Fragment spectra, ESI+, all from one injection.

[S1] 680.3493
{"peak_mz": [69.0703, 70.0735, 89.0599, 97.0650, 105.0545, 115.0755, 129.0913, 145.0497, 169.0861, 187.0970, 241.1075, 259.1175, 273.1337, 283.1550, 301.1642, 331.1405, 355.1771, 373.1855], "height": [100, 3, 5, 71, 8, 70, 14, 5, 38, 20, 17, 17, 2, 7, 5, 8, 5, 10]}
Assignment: Tentative formulas, best first: C31H54NO15+ 0.66. If right, neutral C31H50O15, [M+NH4]+. Assuming C31H54NO15+: peaks explained: 97.0650 C6H9O+, 69.0703 C5H9+. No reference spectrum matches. RT 375 s.

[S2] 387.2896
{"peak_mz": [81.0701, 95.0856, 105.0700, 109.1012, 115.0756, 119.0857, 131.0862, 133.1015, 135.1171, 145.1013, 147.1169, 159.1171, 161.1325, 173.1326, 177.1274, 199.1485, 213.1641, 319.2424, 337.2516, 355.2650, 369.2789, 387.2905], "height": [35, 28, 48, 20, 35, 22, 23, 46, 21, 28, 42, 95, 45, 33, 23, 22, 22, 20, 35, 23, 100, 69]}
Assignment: Neutral losses: H2O to 369.2789, CH4O to 355.2650. Fragment formulas: 369.2789 C25H37O2+, 159.1171 C12H15+, 105.0700 C8H9+. [M+H-2H2O]+ of C25H42O5; probably COC(=O)CCC(C)C1CCC2C3C(O)C(O)C4CC(O)CCC4(C)C3CCC12C or a near isomer. Class: Steroids and steroid derivatives. RT 375 s.
Possible structures (probability): 0.11 COC(=O)CCC(C)C1CCC2C3C(O)C(O)C4CC(O)CCC4(C)C3CCC12C as [M+H-2H2O]+ | 0.08 COC(=O)CCC(C)C1CCC2C3C(O)CC4(O)CC(O)CCC4(C)C3CCC12C as [M+H-2H2O]+ | 0.04 COC(=O)CCC(C)C1CCC2C3CC(=O)C4CC(O)CCC4(C)C3CCC12C as [M+H-H2O]+ | 0.77 something else

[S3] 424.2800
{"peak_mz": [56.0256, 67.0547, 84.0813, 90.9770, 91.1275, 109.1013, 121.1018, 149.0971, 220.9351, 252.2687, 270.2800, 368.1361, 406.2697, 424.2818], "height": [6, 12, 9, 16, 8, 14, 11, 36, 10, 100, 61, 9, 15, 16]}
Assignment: Neutral losses: H2O to 406.2697. Fragment formulas: 270.2800 C17H36NO+, 252.2687 C17H34N+, 149.0971 C10H13O+. Ion C20H43NO6P+, likely [M+H]+ of C20H42NO6P; structure open. RT 364 s.

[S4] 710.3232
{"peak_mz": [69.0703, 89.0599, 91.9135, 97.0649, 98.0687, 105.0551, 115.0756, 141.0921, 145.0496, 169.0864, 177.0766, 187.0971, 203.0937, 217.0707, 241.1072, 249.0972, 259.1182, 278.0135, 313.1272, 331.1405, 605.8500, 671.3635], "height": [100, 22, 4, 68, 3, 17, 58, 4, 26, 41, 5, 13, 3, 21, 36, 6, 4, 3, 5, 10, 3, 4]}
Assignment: Fragments with one fitting formula: 115.0756 C6H11O2+, 105.0551 C4H9O3+, 97.0649 C6H9O+, 89.0599 C4H9O2+, 69.0703 C5H9+. Often a marker: 89.0599 (polyethylene glycol unit); isomers are possible. Tentative formulas, best first: C31H52NO17+ 0.86. If right, neutral C31H48O17, [M+NH4]+. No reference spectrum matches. RT 369 s.

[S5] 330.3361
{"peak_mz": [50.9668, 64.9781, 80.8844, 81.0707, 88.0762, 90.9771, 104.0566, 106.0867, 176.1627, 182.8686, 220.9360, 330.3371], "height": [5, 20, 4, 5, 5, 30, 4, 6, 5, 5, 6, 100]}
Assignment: Ion formula probably C20H44NO2+. This scan alone may not settle the call. RT 383 s.

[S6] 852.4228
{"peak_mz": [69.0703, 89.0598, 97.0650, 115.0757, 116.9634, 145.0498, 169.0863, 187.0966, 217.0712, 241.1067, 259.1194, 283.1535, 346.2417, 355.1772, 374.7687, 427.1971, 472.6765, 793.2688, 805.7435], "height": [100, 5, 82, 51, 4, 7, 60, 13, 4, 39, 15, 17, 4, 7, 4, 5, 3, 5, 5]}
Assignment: Fragments with one fitting formula: 145.0498 C6H9O4+, 115.0757 C6H11O2+, 97.0650 C6H9O+, 89.0598 C4H9O2+, 69.0703 C5H9+. No confident formula. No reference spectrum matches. RT 379 s.

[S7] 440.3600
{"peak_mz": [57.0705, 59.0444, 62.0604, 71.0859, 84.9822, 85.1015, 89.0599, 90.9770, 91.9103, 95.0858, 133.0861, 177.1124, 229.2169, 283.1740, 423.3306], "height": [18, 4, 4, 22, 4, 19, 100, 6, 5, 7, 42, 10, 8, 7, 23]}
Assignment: Peaks explained: 423.3306 C22H47O7+, 133.0861 C6H13O3+, 89.0599 C4H9O2+. Tentatively CCCCCCCCCCOCCOCCOCCOCCOCCOCCO or a related isomer (C22H46O7, [M+NH4]+). RT 378 s.
Possible structures for C22H46O7 [M+NH4]+ (probability): 0.63 CCCCCCCCCCOCCOCCOCCOCCOCCOCCO | 0.06 CC(C)CCCCCCCOCCOCCOCCOCCOCCOCCO | 0.31 something else

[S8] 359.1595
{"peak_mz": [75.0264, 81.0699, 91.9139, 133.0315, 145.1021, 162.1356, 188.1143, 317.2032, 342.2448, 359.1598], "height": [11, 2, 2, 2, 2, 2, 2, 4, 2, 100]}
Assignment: Ion formula probably C18H20N6NaO+. This ion alone may not settle the call. RT 365 s.

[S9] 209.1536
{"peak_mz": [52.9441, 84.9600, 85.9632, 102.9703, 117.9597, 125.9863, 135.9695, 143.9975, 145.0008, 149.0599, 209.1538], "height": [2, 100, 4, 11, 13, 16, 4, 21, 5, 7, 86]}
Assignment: Composition C13H21O2+; not identified further. This scan alone may not settle the call. Some main peaks are unassigned, so the spectrum may be mixed. RT 376 s.

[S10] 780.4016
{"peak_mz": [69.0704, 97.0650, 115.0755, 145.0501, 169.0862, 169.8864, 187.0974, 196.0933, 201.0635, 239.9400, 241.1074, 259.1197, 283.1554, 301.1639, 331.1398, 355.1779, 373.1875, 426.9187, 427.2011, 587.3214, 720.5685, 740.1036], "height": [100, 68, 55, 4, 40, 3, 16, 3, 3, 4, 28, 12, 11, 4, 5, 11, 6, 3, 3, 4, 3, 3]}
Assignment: Fragments with one fitting formula: 115.0755 C6H11O2+, 97.0650 C6H9O+, 69.0704 C5H9+. No confident formula. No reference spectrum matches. RT 367 s.

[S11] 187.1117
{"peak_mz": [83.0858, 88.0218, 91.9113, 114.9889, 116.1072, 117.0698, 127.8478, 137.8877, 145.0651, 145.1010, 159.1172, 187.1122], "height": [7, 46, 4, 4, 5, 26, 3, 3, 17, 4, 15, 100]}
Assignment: Neutral losses: CO to 159.1172, C3H6 to 145.0651. Peaks explained: 159.1172 C12H15+, 145.1010 C11H13+, 145.0651 C10H9O+, 117.0698 C9H9+, 83.0858 C6H11+. Composition C13H15O+; not identified further. RT 366 s.

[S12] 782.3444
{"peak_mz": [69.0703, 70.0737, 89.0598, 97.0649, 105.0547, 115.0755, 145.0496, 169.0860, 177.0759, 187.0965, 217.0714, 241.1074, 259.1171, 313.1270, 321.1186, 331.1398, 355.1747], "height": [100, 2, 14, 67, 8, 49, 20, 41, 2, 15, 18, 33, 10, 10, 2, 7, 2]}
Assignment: Fragments with one fitting formula: 115.0755 C6H11O2+, 105.0547 C4H9O3+, 97.0649 C6H9O+, 89.0598 C4H9O2+, 69.0703 C5H9+. No confident formula. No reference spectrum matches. RT 385 s.

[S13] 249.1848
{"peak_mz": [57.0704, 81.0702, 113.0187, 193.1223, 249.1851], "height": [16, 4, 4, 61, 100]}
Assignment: Neutral losses: C4H8 to 193.1223. Fragments: 193.1223 C12H17O2+, 81.0702 C6H9+, 57.0704 C4H9+. [M+H]+ of C16H24O2; best candidate, uncertain: 3',5'-Bis(tert-butyl)-4'-hydroxyacetophenone, CC(=O)c1cc(C(C)(C)C)c(O)c(C(C)(C)C)c1. RT 381 s.
Possible structures for C16H24O2 [M+H]+ (probability): 0.57 3',5'-Bis(tert-butyl)-4'-hydroxyacetophenone, CC(=O)c1cc(C(C)(C)C)c(O)c(C(C)(C)C)c1 | 0.10 4-tert-butyl-2,2,6,7-tetramethyl-3H-1-benzofuran-5-ol, Cc1c(C)c2c(c(C(C)(C)C)c1O)CC(C)(C)O2 | 0.10 4-tert-butyl-3-methoxy-2-(3-methylbut-2-enyl)phenol, COc1c(C(C)(C)C)ccc(O)c1CC=C(C)C | 0.23 something else

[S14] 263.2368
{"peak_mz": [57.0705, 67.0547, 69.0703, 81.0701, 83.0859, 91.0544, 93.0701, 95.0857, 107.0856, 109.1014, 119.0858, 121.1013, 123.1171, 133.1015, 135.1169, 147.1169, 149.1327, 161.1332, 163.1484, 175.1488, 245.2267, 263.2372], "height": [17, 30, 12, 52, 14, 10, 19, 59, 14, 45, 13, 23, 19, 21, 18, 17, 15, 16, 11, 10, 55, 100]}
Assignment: Neutral losses: H2O to 245.2267. Main product ions: 245.2267 C18H29+, 95.0857 C7H11+, 81.0701 C6H9+. Composition C18H31O+; not identified further. Class: Fatty Acyls. RT 375 s.

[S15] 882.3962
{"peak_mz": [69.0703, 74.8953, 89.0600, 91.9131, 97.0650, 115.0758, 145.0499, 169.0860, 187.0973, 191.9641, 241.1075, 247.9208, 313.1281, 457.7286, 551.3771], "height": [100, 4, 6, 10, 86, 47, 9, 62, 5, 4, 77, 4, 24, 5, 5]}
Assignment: Fragments with one fitting formula: 145.0499 C6H9O4+, 115.0758 C6H11O2+, 97.0650 C6H9O+, 89.0600 C4H9O2+, 69.0703 C5H9+. No confident formula. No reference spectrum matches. RT 376 s.

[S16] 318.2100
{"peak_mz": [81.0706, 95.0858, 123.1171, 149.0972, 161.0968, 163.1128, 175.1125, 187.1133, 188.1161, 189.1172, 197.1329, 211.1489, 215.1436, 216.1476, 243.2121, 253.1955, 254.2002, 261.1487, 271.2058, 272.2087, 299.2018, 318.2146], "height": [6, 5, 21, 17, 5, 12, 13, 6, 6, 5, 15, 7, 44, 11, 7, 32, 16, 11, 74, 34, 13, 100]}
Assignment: Fragments with one fitting formula: 123.1171 C9H15+, 95.0858 C7H11+, 81.0706 C6H9+. No confident formula. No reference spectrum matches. RT 366 s.

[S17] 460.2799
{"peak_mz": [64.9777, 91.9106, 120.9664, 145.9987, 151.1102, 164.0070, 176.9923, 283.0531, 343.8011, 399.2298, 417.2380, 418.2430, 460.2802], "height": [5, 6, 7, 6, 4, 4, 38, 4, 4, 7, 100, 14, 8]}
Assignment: Probably LPE O-16:1, C21H44NO6P, as [M+Na]+. This ion alone may not settle the call. RT 382 s.

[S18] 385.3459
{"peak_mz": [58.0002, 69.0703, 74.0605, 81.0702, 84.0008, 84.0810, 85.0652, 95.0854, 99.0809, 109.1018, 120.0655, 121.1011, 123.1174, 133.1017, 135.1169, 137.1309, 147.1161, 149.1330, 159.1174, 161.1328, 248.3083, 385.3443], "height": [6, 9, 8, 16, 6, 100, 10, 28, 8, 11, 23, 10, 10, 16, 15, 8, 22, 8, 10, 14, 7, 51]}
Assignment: Fragments with one fitting formula: 161.1328 C12H17+, 135.1169 C10H15+, 133.1017 C10H13+, 120.0655 C4H10NO3+, 109.1018 C8H13+, 95.0854 C7H11+, 84.0810 C5H10N+, 81.0702 C6H9+. Often a marker: 84.0810 (lysine or pipecolate immonium); isomers are possible. No confident formula. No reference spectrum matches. RT 366 s.

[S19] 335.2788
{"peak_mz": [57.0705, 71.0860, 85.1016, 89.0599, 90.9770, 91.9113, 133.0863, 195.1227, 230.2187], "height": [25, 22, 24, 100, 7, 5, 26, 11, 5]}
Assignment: Fragment formulas: 85.1016 C6H13+, 71.0860 C5H11+, 57.0705 C4H9+. Tentatively 2-[2-[2-(2-decoxyethoxy)ethoxy]ethoxy]ethanol, CCCCCCCCCCOCCOCCOCCOCCO or a related isomer (C18H38O5, [M+H]+). Class: Organooxygen compounds. RT 380 s.
Possible structures for C18H38O5 [M+H]+ (probability): 0.69 2-[2-[2-(2-decoxyethoxy)ethoxy]ethoxy]ethanol, CCCCCCCCCCOCCOCCOCCOCCO | 0.31 something else

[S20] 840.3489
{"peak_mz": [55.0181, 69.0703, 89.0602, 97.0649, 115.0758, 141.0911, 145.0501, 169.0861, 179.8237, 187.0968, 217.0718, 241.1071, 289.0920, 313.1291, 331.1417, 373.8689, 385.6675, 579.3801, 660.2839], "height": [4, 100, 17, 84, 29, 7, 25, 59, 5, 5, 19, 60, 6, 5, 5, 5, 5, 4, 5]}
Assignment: Fragments with one fitting formula: 141.0911 C8H13O2+, 115.0758 C6H11O2+, 97.0649 C6H9O+, 89.0602 C4H9O2+, 69.0703 C5H9+. Often a marker: 89.0602 (polyethylene glycol unit); isomers are possible. No confident formula. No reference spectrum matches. RT 364 s.

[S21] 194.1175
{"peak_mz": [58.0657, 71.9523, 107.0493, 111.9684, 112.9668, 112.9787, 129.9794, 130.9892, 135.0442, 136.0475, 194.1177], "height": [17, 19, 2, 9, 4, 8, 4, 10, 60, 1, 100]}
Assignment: Neutral losses: C3H9N to 135.0442. Assigned ions: 135.0442 C8H7O2+, 58.0657 C3H8N+. Ion C11H16NO2+, likely [M]+ of C11H16NO2; structure open. RT 381 s.
Possible structures for C11H16NO2 [M]+ (probability): 0.48 (4-carboxyphenyl)methyl-trimethylazanium, C[N+](C)(C)Cc1ccc(C(=O)O)cc1 | 0.03 (3-carboxyphenyl)methyl-trimethylazanium, C[N+](C)(C)Cc1cccc(C(=O)O)c1 | 0.49 something else

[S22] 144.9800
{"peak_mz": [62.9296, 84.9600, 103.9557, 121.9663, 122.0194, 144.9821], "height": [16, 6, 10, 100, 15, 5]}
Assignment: Likely inorganic or metal-containing ion. RT 366 s.

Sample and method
Source: Rattus norvegicus
Instrument: Q Exactive
Preparation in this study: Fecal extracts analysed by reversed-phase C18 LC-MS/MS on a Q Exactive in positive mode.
Sample metadata: treatment: control diet; setting: chronic disruption of rhythms; material: feces
Study: ONR Primary - Rat - fecal
